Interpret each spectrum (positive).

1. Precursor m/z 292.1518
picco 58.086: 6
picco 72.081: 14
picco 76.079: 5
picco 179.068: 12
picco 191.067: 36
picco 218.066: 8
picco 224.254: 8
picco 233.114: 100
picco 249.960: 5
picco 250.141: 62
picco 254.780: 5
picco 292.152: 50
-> Precursor loses C2H2O to 250.141. Fragments with one fitting formula: 72.081 C4H10N+. RT = 101 s

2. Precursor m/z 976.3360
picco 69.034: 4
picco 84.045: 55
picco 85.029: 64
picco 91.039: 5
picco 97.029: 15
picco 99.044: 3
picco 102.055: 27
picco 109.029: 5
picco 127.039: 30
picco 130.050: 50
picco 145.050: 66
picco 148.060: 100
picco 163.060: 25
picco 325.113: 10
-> Fragments with one fitting formula: 130.050 C5H8NO3+, 127.039 C6H7O3+, 102.055 C4H8NO2+, 97.029 C5H5O2+, 91.039 C3H7O3+, 85.029 C4H5O2+, 84.045 C4H6NO+. Commonly read as 84.045 (glutamate or glutamine fragment), though other structures fit. RT = 57 s

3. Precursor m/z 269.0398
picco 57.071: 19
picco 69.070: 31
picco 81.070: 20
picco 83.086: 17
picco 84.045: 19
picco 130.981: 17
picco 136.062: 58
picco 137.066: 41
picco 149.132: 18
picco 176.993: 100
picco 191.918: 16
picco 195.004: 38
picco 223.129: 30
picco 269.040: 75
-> Likely formula C6H15O8P ([M+Na]+, ion C6H15NaO8P+). A better scan would help confirm this. RT = 66 s.
Possible structures for C6H15O8P [M+Na]+ (probability): glycero-3-phospho-(1'-glycerol), O=P(O)(OCC(O)CO)OCC(O)CO: 0.46; bis(1,3-dihydroxypropan-2-yl) hydrogen phosphate, O=P(O)(OC(CO)CO)OC(CO)CO: 0.06; O=P(O)(OCC(O)CO)OC(CO)CO: 0.04; none of these: 0.44
Assigned peaks: 57.071 C4H9+; 69.070 C5H9+; 81.070 C6H9+; 83.086 C6H11+; 176.993 C3H7NaO5P+; 195.004 C3H9NaO6P+; 269.040 precursor

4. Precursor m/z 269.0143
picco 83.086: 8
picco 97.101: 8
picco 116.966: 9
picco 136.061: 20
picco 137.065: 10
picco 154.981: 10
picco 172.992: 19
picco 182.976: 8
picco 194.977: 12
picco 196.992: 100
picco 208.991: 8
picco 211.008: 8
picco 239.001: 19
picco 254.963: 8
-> Not annotated. RT = 83 s

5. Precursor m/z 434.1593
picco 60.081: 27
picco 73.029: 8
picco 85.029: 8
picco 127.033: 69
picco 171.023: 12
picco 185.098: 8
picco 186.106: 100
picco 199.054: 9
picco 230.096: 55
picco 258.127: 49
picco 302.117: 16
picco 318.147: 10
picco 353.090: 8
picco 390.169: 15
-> Precursor loses C5H8O4 to 302.117, C6H8O6 to 258.127. Fragments with one fitting formula: 85.029 C4H5O2+, 73.029 C3H5O2+, 60.081 C3H10N+. RT = 60 s

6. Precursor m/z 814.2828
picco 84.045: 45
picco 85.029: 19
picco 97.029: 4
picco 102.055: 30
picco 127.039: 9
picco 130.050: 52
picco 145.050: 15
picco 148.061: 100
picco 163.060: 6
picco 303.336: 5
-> Fragments with one fitting formula: 130.050 C5H8NO3+, 127.039 C6H7O3+, 102.055 C4H8NO2+, 85.029 C4H5O2+, 84.045 C4H6NO+. Commonly read as 84.045 (glutamate or glutamine fragment), though other structures fit. RT = 60 s

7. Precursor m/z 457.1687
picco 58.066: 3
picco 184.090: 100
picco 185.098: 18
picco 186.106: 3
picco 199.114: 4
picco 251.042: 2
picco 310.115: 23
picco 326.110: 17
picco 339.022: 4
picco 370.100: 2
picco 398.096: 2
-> Unknown. RT = 58 s

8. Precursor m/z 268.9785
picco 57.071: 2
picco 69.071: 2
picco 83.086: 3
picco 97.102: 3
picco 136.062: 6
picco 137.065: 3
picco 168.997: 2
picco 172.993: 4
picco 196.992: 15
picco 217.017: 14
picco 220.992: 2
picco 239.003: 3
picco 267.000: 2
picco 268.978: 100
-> Fragments with one fitting formula: 57.071 C4H9+. RT = 85 s

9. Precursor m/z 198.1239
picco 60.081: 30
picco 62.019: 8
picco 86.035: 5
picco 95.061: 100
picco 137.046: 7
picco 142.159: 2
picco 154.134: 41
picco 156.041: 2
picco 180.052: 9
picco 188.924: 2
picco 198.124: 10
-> Tentatively Hercynine, C[N+](C)(C)C(Cc1cnc[nH]1)C(=O)[O-] (C9H15N3O2, [M+H]+). RT = 65 s.
Possible structures for C9H15N3O2 [M+H]+ (probability): Hercynine, C[N+](C)(C)C(Cc1cnc[nH]1)C(=O)[O-]: 0.69; none of these: 0.31
Assigned peaks: 60.081 C3H10N+; 95.061 C5H7N2+; 154.134 C8H16N3+; 198.124 precursor

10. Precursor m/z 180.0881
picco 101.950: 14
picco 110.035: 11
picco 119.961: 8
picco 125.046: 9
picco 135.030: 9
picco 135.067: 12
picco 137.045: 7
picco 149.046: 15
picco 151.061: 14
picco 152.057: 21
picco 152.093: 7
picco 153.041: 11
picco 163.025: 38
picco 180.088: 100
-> Tentative composition C7H10N5O+. Possibly formed in the source. RT = 67 s.
Assigned peaks: 110.035 C4H4N3O+; 125.046 C4H5N4O+; 135.030 C5H3N4O+; 135.067 C6H7N4+; 137.045 C5H5N4O+; 149.046 C6H5N4O+; 151.061 C6H7N4O+; 152.057 C5H6N5O+; 152.093 C6H10N5+; 180.088 precursor

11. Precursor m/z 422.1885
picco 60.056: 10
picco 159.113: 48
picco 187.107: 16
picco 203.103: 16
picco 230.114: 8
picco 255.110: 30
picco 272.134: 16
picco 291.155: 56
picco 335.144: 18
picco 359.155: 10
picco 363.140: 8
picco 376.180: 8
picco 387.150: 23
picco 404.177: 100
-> Fragments with one fitting formula: 159.113 C7H15N2O2+. Ranked ion formulas (unconfirmed): C15H28N5O9+ 0.29. RT = 67 s

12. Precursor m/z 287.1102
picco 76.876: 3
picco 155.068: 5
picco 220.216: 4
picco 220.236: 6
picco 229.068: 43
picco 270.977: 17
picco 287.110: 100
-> Tentative composition C11H20NaO7+. RT = 83 s.
Assigned peaks: 155.068 C6H12NaO3+; 229.068 C8H14NaO6+; 287.110 precursor

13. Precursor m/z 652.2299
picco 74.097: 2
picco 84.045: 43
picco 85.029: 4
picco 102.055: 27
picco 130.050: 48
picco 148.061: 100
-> Fragments with one fitting formula: 130.050 C5H8NO3+, 102.055 C4H8NO2+, 84.045 C4H6NO+. Commonly read as 84.045 (glutamate or glutamine fragment), though other structures fit. RT = 56 s

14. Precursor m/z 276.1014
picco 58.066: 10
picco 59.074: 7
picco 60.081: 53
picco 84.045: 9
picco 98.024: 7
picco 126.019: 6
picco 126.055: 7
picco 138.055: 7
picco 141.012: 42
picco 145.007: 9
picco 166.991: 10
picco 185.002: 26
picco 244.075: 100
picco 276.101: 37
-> Precursor loses CH4O to 244.075. Ranked ion formulas (unconfirmed): C10H18N3O4S+ 0.60. The first would be C10H17N3O4S as [M+H]+. If C10H18N3O4S+: fragment formulas: 244.075 C9H14N3O3S+, 145.007 C4H5N2O2S+, 141.012 C5H5N2OS+, 138.055 C7H8NO2+, 126.055 C6H8NO2+, 126.019 C5H4NO3+, 98.024 C4H4NO2+, 84.045 C4H6NO+, 60.081 C3H10N+, 58.066 C3H8N+. RT = 71 s

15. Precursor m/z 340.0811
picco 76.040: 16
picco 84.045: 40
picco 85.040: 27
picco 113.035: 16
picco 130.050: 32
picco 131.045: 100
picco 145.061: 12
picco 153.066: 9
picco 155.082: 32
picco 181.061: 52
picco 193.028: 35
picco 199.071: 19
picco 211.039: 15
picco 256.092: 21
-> [M+H]+ of C10H17N3O8S; probably NC(CCC(=O)NC(CS(=O)O)C(=O)NCC(=O)O)C(=O)O or a near isomer. RT = 63 s.
Possible structures for C10H17N3O8S [M+H]+ (probability): NC(CCC(=O)NC(CS(=O)O)C(=O)NCC(=O)O)C(=O)O: 0.73; none of these: 0.27
Assigned peaks: 76.040 C2H6NO2+; 84.045 C4H6NO+; 85.040 C3H5N2O+; 113.035 C4H5N2O2+; 130.050 C5H8NO3+; 131.045 C4H7N2O3+; 145.061 C5H9N2O3+; 153.066 C7H9N2O2+; 155.082 C7H11N2O2+; 181.061 C8H9N2O3+; 193.028 C5H9N2O4S+; 199.071 C8H11N2O4+; 211.039 C5H11N2O5S+

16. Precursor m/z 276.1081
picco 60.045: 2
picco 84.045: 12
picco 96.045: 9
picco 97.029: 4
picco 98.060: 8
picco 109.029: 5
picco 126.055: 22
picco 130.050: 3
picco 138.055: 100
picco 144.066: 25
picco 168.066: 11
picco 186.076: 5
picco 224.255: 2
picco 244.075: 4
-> Likely N-Acetylmuramic Acid, CC(=O)NC1C(O)OC(CO)C(O)C1OC(C)C(=O)O (C11H19NO8, [M+H-H2O]+). RT = 88 s.
Possible structures (probability): N-Acetylmuramic Acid, CC(=O)NC1C(O)OC(CO)C(O)C1OC(C)C(=O)O as [M+H-H2O]+: 0.77; CC(O)=NC1C2OCC(O2)C(O)C1OC(C)C(=O)O as [M+H]+: 0.13; none of these: 0.10
Assigned peaks: 84.045 C4H6NO+; 96.045 C5H6NO+; 98.060 C5H8NO+; 109.029 C6H5O2+; 126.055 C6H8NO2+; 138.055 C7H8NO2+; 144.066 C6H10NO3+; 168.066 C8H10NO3+; 186.076 C8H12NO4+

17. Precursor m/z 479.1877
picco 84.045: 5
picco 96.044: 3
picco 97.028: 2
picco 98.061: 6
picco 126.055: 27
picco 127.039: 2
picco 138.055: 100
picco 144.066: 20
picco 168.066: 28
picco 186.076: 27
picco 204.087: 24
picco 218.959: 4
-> [M+H-H2O]+ of C19H32N2O13; probably (NAG)(NAM)-None, CC(=O)NC1C(OC2C(CO)OC(O)C(NC(C)=O)C2OC(C)C(=O)O)OC(CO)C(O)C1O or a near isomer. RT = 88 s.
Possible structures (probability): (NAG)(NAM)-None, CC(=O)NC1C(OC2C(CO)OC(O)C(NC(C)=O)C2OC(C)C(=O)O)OC(CO)C(O)C1O as [M+H-H2O]+: 0.48; (NAG)(anNAM)-None, CC(=O)NC1C(OC2C3COC(O3)C(NC(C)=O)C2OC(C)C(=O)O)OC(CO)C(O)C1O as [M+H]+: 0.07; beta-MurNAc-(1->4)-GlcpNAc, CC(=O)NC1C(O)OC(CO)C(OC2OC(CO)C(O)C(OC(C)C(=O)O)C2NC(C)=O)C1O as [M+H-H2O]+: 0.07; CC(=O)NC1C(OC(=O)C(C)OC2C(O)C(CO)OC(O)C2NC(C)=O)OC(CO)C(O)C1O as [M+H-H2O]+: 0.03; none of these: 0.35
Assigned peaks: 84.045 C4H6NO+; 98.061 C5H8NO+; 126.055 C6H8NO2+; 138.055 C7H8NO2+; 144.066 C6H10NO3+; 168.066 C8H10NO3+; 186.076 C8H12NO4+; 204.087 C8H14NO5+

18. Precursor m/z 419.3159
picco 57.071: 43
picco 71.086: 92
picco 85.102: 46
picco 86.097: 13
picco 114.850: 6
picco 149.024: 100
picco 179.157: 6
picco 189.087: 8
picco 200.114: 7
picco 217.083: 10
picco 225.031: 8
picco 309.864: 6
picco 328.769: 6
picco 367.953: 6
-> Fragments with one fitting formula: 86.097 C5H12N+, 85.102 C6H13+, 71.086 C5H11+, 57.071 C4H9+. RT = 90 s

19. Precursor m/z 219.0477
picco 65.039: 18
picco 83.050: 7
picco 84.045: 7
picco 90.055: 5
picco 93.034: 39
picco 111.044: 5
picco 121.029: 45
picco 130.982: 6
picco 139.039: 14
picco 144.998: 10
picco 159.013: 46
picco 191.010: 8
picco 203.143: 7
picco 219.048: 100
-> Fragments with one fitting formula: 93.034 C6H5O+, 84.045 C4H6NO+. RT = 65 s

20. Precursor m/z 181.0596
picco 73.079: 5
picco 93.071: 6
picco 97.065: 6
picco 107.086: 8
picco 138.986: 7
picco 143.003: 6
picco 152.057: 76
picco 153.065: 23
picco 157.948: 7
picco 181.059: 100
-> Precursor loses CO to 153.065. Fragments with one fitting formula: 97.065 C6H9O+. RT = 86 s

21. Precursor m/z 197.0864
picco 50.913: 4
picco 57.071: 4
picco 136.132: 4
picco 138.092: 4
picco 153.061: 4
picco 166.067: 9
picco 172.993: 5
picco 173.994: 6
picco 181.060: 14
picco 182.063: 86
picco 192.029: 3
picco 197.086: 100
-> Tentative composition C7H10N5O2+. What was isolated is the M+1 isotope of that ion. RT = 88 s

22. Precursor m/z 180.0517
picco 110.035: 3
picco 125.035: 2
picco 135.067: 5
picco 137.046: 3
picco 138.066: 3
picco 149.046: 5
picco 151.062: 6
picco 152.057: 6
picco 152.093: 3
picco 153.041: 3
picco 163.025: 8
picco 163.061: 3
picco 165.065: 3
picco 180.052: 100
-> Tentatively Xanthopterin, Nc1nc(O)c2[nH]c(=O)cnc2n1 or a related isomer (C6H5N5O2, [M+H]+). RT = 59 s

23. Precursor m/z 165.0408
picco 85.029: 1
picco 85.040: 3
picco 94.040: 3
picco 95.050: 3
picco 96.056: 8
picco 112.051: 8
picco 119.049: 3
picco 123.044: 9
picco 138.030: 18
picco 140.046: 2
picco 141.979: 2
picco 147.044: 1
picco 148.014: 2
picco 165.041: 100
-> [M+H]+ of C6H4N4O2: Lumazine, O=c1[nH]c(=O)c2nccnc2[nH]1. RT = 73 s

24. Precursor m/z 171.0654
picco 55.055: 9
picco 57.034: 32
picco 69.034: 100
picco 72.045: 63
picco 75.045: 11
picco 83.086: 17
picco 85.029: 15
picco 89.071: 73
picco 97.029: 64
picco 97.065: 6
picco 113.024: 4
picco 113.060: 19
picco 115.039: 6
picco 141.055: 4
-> Tentative composition C8H11O4+. RT = 76 s.
Assigned peaks: 55.055 C4H7+; 57.034 C3H5O+; 69.034 C4H5O+; 75.045 C3H7O2+; 83.086 C6H11+; 85.029 C4H5O2+; 97.029 C5H5O2+; 97.065 C6H9O+; 113.024 C5H5O3+; 113.060 C6H9O2+; 115.039 C5H7O3+; 141.055 C7H9O3+

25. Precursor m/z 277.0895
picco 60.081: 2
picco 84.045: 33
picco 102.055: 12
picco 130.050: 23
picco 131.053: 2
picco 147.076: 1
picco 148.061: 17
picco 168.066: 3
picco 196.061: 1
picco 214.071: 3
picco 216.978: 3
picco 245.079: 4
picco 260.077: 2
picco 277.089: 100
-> Fragments with one fitting formula: 168.066 C8H10NO3+, 148.061 C5H10NO4+, 130.050 C5H8NO3+, 102.055 C4H8NO2+, 84.045 C4H6NO+, 60.081 C3H10N+. Commonly read as 84.045 (glutamate or glutamine fragment), though other structures fit. RT = 61 s

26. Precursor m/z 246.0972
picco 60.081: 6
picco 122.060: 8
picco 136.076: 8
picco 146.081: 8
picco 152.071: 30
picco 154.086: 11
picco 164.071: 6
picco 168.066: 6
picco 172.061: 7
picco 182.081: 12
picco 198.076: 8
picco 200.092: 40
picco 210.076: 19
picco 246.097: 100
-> Tentatively Mycosporine glycine, COC1=C(NCC(=O)O)CC(O)(CO)CC1=O (C10H15NO6, [M+H]+). Likely class: Carboxylic acids and derivatives. RT = 58 s.
Possible structures for C10H15NO6 [M+H]+ (probability): Mycosporine glycine, COC1=C(NCC(=O)O)CC(O)(CO)CC1=O: 0.53; none of these: 0.47
Assigned peaks: 60.081 C3H10N+; 122.060 C7H8NO+; 136.076 C8H10NO+; 146.081 C6H12NO3+; 152.071 C8H10NO2+; 154.086 C8H12NO2+; 164.071 C9H10NO2+; 168.066 C8H10NO3+; 172.061 C7H10NO4+; 182.081 C9H12NO3+; 198.076 C9H12NO4+; 200.092 C9H14NO4+; 210.076 C10H12NO4+; 246.097 precursor

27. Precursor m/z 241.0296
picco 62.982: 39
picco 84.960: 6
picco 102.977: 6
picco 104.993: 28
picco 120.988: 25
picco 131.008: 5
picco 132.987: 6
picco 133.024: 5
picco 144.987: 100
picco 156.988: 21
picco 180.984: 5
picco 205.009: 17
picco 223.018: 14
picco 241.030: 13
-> Precursor loses H2O to 223.018, 2 H2O to 205.009. RT = 64 s

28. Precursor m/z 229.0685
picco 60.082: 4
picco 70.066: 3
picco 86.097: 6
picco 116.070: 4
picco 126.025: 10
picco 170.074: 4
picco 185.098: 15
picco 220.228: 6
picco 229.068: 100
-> Fragments with one fitting formula: 70.066 C4H8N+. Commonly read as 70.066 (proline immonium), though other structures fit. RT = 85 s

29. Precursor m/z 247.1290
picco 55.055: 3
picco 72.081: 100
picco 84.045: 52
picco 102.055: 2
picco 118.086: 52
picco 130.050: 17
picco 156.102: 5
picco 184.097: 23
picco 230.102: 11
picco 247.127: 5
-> Likely gamma-glutamylvaline, CC(C)C(NC(=O)CCC(N)C(=O)O)C(=O)O (C10H18N2O5, [M+H]+). Likely class: Carboxylic acids and derivatives. RT = 78 s.
Possible structures for C10H18N2O5 [M+H]+ (probability): gamma-glutamylvaline, CC(C)C(NC(=O)CCC(N)C(=O)O)C(=O)O: 0.71; 2-amino-5-[[(1S)-1-carboxybutyl]amino]-5-oxopentanoic acid, CCCC(NC(=O)CCC(N)C(=O)O)C(=O)O: 0.04; none of these: 0.25
Assigned peaks: 72.081 C4H10N+ valine immonium; 84.045 C4H6NO+; 118.086 C5H12NO2+ from *NC(C(=O)O)C(C)C; 130.050 C5H8NO3+ from *C(=O)CCC(N)C(=O)O; 156.102 C8H14NO2+; 184.097 C9H14NO3+; 230.102 C10H16NO5+; 247.127 precursor

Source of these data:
Sample origin: Chlorogloeopsis fritschii PCC 6912
Acquired on: Q Exactive HF
Preparation in this study: Shaking flask cultures centrifuged; supernatant extracted by SPE, cell pellet extracted with 80% methanol; Q Exactive HF non-targeted LC-MS/MS.
Setting: shaking flask culture
Extract: 80% methanol
Material: cell pellet
Dataset: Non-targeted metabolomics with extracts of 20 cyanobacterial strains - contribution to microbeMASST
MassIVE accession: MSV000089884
